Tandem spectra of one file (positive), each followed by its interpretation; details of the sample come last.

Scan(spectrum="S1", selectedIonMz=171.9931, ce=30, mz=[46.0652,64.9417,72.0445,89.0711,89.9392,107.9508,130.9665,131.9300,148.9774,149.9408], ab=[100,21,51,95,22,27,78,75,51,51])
No confident match or formula. RT 4.6 min.

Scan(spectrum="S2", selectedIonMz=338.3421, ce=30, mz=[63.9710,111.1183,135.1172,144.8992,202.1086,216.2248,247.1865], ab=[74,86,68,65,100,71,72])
The ion is C22H44NO+. A better scan would help confirm this. Much of the strong signal is not assigned to this ion. RT 4.6 min.

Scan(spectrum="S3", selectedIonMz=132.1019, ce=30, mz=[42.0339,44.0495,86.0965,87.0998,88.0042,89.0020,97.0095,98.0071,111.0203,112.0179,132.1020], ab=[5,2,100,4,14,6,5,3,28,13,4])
Precursor loses CH2O2 to 86.0965. C6H14NO2+; most likely C6H13NO2 as [M+H]+. No structure assigned. Likely class: Carboxylic acids and derivatives. A better scan would help confirm this. RT 4.6 min.
Chance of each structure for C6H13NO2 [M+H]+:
- Leucine, CC(C)CC(N)C(=O)O: 12%
- Isoleucine, CCC(C)C(N)C(=O)O: 6%
- Norleucine, CCCCC(N)C(=O)O: 4%
- something else: 78%

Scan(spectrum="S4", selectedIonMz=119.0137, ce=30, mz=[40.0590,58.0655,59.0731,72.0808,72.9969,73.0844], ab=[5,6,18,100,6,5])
No confident match or formula. The spectrum may be mixed. RT 4.6 min.

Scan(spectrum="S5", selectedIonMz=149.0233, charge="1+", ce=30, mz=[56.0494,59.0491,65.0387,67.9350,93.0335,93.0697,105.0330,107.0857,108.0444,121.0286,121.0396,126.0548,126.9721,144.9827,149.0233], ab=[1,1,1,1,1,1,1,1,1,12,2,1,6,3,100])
Precursor loses CO to 121.0286. Main product ions: 121.0286 C7H5O2+, 65.0387 C5H5+. The ion is C8H5O3+. RT 4.6 min.

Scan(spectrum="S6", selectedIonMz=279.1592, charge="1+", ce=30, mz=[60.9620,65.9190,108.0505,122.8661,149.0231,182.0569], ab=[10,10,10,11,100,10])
C16H23O4+; most likely C16H22O4 as [M+H]+. No structure assigned. Likely class: Benzene and substituted derivatives. RT 4.6 min.
Chance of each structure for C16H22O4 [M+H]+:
- Diisobutyl phthalate, CC(C)COC(=O)c1ccccc1C(=O)OCC(C)C: 30%
- Dibutyl phthalate, CCCCOC(=O)c1ccccc1C(=O)OCCCC: 7%
- Octyl hydrogen phthalate, CCCCCCCCOC(=O)c1ccccc1C(=O)O: 6%
- something else: 57%

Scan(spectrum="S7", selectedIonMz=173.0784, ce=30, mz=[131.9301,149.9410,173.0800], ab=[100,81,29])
Likely inorganic or metal-containing ion. A better scan would help confirm this. The spectrum may be mixed. RT 4.6 min.

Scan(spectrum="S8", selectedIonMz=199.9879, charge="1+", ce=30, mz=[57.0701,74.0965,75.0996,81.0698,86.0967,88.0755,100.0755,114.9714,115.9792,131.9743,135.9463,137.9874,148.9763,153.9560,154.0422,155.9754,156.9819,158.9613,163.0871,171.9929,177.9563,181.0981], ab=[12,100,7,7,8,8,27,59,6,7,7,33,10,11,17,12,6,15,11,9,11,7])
Likely iron adduct ion: FeC5H8N2O3+. RT 4.6 min.

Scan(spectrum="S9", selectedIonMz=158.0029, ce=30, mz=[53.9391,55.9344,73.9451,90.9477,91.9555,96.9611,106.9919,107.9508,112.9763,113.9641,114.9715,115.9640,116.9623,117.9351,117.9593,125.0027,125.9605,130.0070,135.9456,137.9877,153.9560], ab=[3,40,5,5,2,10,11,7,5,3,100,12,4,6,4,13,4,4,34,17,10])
Likely inorganic or metal-containing ion. RT 4.6 min.

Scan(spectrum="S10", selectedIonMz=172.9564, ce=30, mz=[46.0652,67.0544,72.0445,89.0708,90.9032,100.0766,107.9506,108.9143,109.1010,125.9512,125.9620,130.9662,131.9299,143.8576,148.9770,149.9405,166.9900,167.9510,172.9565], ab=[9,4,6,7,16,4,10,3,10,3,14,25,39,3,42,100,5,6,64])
Likely inorganic or metal-containing ion. The spectrum may be mixed. RT 4.6 min.

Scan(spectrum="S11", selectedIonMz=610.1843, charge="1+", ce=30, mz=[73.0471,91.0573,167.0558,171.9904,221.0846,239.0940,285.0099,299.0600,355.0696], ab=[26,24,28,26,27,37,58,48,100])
Likely siloxane background ion. RT 4.6 min.

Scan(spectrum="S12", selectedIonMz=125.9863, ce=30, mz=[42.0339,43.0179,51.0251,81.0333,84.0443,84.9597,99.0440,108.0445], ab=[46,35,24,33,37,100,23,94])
Unknown. RT 4.6 min.

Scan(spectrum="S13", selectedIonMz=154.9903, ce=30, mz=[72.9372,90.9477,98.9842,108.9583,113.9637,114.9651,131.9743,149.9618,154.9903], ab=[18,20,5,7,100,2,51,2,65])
Likely inorganic or metal-containing ion. RT 4.6 min.

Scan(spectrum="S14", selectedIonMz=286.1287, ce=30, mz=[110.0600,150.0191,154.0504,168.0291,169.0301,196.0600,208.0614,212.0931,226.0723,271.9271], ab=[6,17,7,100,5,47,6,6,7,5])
Fragment formulas: 208.0614 C10H10NO4+, 196.0600 C9H10NO4+, 168.0291 C7H6NO4+, 154.0504 C7H8NO3+, 150.0191 C7H4NO3+, 110.0600 C6H8NO+. C13H20NO6+; most likely C13H19NO6 as [M+H]+. No structure assigned. RT 4.6 min.

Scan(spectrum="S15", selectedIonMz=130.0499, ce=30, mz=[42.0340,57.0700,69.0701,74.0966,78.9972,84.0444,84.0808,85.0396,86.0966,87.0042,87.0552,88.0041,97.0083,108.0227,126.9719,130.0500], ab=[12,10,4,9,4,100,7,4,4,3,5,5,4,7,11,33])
Precursor loses CH2O2 to 84.0444. Main product ions: 84.0444 C4H6NO+, 42.0340 C2H4N+. Likely Pyroglutamic acid, O=C1CCC(C(=O)O)N1 (C5H7NO3, [M+H]+). Likely class: Carboxylic acids and derivatives. The spectrum may be mixed. RT 4.7 min.
Chance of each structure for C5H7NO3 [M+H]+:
- Pyroglutamic acid, O=C1CCC(C(=O)O)N1: 72%
- something else: 28%

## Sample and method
Acquired on: Thermo Orbitrap Exploris 120
Group: thermophile
Method: positive ion mode
Strain: isolate ER1
Treatment: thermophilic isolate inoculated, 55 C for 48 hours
Material: sterilized milk culture
This injection: chromatography: Reversed phase; ACQUITY UPLC HSS T3 (150 x 2.1mm,1.8um)
Dataset: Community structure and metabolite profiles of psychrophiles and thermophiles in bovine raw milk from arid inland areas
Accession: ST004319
